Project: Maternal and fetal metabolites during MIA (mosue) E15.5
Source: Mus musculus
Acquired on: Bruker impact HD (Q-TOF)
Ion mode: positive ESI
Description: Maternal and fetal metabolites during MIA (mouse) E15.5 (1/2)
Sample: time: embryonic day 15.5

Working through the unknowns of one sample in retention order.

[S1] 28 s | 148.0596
148.0607 100 C5H10NO4+ (precursor)
133.0311 5
132.9194 2
132.0204 3
131.0508 7
131.0135 3
130.0879 6
130.0497 45 C5H8NO3+
129.0637 2
110.9747 2
105.0012 5
104.0509 4
102.0921 3
102.0539 30 C4H8NO2+
86.9920 2
85.0481 2
84.0440 27 C4H6NO+
ID: [M+H]+ of C5H9NO4, probably glutamic acid, NC(CCC(=O)O)C(=O)O. Class: Carboxylic acids and derivatives. A better scan would help confirm this.
Ranked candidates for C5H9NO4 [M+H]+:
  glutamic acid, NC(CCC(=O)O)C(=O)O: 88%
  not listed: 12%

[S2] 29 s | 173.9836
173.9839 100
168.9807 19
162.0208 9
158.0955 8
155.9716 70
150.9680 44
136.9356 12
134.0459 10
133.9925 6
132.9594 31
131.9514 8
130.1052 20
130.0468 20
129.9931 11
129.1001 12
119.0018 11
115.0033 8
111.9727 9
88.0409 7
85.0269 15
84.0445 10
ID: Likely inorganic or metal-containing ion. A better scan would help confirm this.

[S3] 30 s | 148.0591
148.0589 100 C5H10NO4+ (precursor)
135.0083 5
132.0199 3
131.9315 5
131.0893 5
131.0544 6
131.0155 3
130.0826 4
130.0487 60 C5H8NO3+
129.0692 5
129.0155 4
119.0457 9
102.0900 6
102.0553 18 C4H8NO2+
85.0524 4
84.0794 7
84.0445 33 C4H6NO+
76.0213 5
ID: [M+H]+ of C5H9NO4; best candidate, uncertain: glutamic acid, NC(CCC(=O)O)C(=O)O. A better scan would help confirm this.
Ranked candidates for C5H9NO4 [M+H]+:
  glutamic acid, NC(CCC(=O)O)C(=O)O: 61%
  not listed: 39%

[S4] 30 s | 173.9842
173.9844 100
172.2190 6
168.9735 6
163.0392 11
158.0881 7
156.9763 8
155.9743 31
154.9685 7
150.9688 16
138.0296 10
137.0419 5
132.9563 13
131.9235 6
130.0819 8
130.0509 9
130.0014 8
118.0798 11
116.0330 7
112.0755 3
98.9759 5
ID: Likely inorganic or metal-containing ion. A better scan would help confirm this.

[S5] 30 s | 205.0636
205.0643 100 C7H13N2O3S+ (precursor)
189.0353 2
188.0396 6
179.0198 2
176.9833 3
163.0170 5 C4H7N2O3S+
162.0222 4
159.0095 4 C6H7O3S+
158.9735 1
158.1208 2
158.0127 1
145.0473 3
144.0063 2
143.0813 2 C6H11N2O2+
132.0460 2
128.9629 2
123.0543 2 C6H7N2O+
121.9596 2
116.9823 3
116.0181 3
114.0928 2
102.0538 13 C4H8NO2+
102.0362 27 C4H8NS+
98.9736 1
85.1043 1
85.0276 6 C4H5O2+
85.0105 3 C4H5S+
84.0429 2
ID: C7H13N2O3S+; most likely C7H12N2O3S as [M+H]+. No structure assigned. Class: Carboxylic acids and derivatives. A better scan would help confirm this.
Ranked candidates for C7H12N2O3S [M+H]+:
  2-[(2-methyl-1,3-thiazolidine-4-carbonyl)amino]acetic acid, CC1NC(C(=O)NCC(=O)O)CS1: 27%
  not listed: 73%

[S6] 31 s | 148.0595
148.0595 100 C5H10NO4+ (precursor)
146.0430 5
132.1112 6
131.0518 8
130.0791 4
130.0484 80 C5H8NO3+
129.9569 4
128.9626 3
119.0477 13
104.0502 4
102.0554 32 C4H8NO2+
91.0497 4
84.0816 7
84.0439 55 C4H6NO+
ID: [M+H]+ of C5H9NO4; best candidate, uncertain: glutamic acid, NC(CCC(=O)O)C(=O)O. Class: Carboxylic acids and derivatives. A better scan would help confirm this.
Ranked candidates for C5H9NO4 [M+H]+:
  glutamic acid, NC(CCC(=O)O)C(=O)O: 62%
  not listed: 38%

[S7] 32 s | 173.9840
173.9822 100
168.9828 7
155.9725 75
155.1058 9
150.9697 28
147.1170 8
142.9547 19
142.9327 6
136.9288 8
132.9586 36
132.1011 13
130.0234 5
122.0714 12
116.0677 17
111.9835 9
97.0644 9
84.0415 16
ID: Likely inorganic or metal-containing ion.

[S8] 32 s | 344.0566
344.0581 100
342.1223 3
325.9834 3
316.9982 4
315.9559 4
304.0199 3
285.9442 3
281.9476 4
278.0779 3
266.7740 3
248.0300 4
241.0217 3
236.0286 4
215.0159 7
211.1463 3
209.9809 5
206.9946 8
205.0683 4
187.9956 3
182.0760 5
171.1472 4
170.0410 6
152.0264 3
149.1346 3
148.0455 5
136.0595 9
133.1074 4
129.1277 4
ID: Tentative composition C11H15NNaO10+. A better scan would help confirm this.

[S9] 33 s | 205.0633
205.0638 100 C7H13N2O3S+ (precursor)
195.0115 2
188.0361 4 C7H10NO3S+
187.0703 1
181.0349 2
178.9841 2
177.9898 2
176.9812 2
163.0157 2 C4H7N2O3S+
162.0204 2 C5H8NO3S+
158.9727 1
158.0135 2
150.9678 1
144.1111 1
143.0689 1 C7H11O3+
142.0376 1
140.0688 2
140.0011 2
118.0898 2
116.9840 3
116.0179 2
112.1074 1
106.0268 1
103.0394 1
102.0518 8
102.0358 23 C4H8NS+
101.0014 1
98.9738 1
ID: C7H13N2O3S+; most likely C7H12N2O3S as [M+H]+. No structure assigned. Class: Carboxylic acids and derivatives.

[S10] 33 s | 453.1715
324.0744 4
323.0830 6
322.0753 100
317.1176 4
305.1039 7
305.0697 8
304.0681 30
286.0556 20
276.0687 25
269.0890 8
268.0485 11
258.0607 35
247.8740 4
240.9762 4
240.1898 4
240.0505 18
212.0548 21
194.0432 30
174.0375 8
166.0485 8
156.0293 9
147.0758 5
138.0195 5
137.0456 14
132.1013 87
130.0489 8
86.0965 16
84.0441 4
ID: Fragments with one fitting formula: 156.0293 C6H6NO4+, 130.0489 C5H8NO3+, 86.0965 C5H12N+. Commonly read as 86.0965 (leucine or isoleucine immonium), though other structures fit.

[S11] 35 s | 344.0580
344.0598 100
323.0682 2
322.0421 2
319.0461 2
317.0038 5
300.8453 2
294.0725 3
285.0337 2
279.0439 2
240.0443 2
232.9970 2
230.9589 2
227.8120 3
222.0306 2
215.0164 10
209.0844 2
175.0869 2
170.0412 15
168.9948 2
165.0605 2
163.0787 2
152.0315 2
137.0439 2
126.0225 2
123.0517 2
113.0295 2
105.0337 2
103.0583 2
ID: Neutral losses: C5H7NO3 to 215.0164.

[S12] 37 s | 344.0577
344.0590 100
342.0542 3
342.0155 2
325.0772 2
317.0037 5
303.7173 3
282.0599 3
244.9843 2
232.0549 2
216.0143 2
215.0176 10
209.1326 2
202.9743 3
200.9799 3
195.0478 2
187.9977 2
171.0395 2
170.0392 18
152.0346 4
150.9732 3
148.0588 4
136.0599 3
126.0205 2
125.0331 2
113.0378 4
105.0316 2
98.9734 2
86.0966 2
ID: Tentative composition C11H15NNaO10+. A better scan would help confirm this.

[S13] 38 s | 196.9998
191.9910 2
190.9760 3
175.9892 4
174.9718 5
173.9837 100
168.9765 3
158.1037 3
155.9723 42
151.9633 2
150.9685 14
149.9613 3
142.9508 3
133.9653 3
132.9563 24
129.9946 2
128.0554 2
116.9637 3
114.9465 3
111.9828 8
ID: Likely inorganic or metal-containing ion.

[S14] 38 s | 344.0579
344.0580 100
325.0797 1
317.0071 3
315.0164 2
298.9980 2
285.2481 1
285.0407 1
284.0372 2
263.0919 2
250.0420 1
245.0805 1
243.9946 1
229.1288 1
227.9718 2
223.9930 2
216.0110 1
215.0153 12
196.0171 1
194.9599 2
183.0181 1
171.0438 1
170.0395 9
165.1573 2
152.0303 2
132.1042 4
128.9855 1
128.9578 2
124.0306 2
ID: Tentative composition C11H15NNaO10+.

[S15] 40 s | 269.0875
194.0426 3
138.0437 5
137.0443 100
136.0615 58 C7H8N2O+•
133.0492 4
127.0384 2
ID: [M+H]+ of C10H12N4O5, probably Inosine, O=c1nc[nH]c2c1ncn2C1OC(CO)C(O)C1O. Class: Purine nucleosides.
Ranked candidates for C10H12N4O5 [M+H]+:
  Inosine, O=c1nc[nH]c2c1ncn2C1OC(CO)C(O)C1O: 89%
  not listed: 11%

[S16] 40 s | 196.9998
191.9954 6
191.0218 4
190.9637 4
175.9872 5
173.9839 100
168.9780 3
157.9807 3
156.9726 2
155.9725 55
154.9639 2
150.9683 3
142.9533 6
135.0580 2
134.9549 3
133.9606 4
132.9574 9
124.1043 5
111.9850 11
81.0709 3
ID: Likely inorganic or metal-containing ion.

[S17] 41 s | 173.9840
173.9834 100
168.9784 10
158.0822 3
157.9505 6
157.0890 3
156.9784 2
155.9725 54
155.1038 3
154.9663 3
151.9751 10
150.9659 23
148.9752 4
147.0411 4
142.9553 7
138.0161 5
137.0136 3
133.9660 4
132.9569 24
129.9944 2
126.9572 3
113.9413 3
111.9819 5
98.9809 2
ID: Likely inorganic or metal-containing ion.

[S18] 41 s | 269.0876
176.0319 3
138.0544 5 C7H8NO2+
137.0446 100 C5H5N4O+ (piece *n1cnc2c(=O)nc[nH]c21)
136.0613 68
ID: [M+H]+ of C10H12N4O5, probably Inosine, O=c1nc[nH]c2c1ncn2C1OC(CO)C(O)C1O. Class: Purine nucleosides.
Ranked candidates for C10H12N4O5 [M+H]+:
  Inosine, O=c1nc[nH]c2c1ncn2C1OC(CO)C(O)C1O: 89%
  not listed: 11%

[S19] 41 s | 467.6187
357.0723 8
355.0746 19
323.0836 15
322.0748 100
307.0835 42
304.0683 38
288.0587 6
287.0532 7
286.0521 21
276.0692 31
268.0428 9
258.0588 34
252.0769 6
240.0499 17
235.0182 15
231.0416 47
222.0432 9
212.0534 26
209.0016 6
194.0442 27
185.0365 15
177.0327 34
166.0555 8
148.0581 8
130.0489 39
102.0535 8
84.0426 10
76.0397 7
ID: Fragments with one fitting formula: 130.0489 C5H8NO3+, 102.0535 C4H8NO2+, 76.0397 C2H6NO2+.
